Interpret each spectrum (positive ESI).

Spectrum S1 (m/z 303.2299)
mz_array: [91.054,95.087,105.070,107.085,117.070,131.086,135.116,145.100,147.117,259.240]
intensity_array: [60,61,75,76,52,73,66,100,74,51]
ion: ["C7H7+","C7H11+","C8H9+",null,"C9H9+","C10H11+",null,null,"C11H15+",null]
Result: Ion formula C18H32NaO2+; adduct and structure open. This ion alone may not settle the call. (p = 0.91). RT 709 s.

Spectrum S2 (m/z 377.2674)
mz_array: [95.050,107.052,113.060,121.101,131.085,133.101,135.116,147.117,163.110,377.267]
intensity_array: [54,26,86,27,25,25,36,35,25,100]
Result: Ranked ion formulas (unconfirmed): C18H37N2O6+ (score 0.21, explains 82%). RT 697 s.

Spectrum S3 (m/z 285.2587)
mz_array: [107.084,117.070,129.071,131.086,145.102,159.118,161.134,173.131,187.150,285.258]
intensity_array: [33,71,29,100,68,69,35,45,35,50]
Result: Small ions: 145.102 C11H13+. RT 716 s.

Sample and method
Organisms in the study include: Homo sapiens, Rattus norvegicus
Instrument: maXis
Preparation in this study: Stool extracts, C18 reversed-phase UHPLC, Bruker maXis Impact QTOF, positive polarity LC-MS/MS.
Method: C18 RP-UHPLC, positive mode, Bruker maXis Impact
Material: stool
Data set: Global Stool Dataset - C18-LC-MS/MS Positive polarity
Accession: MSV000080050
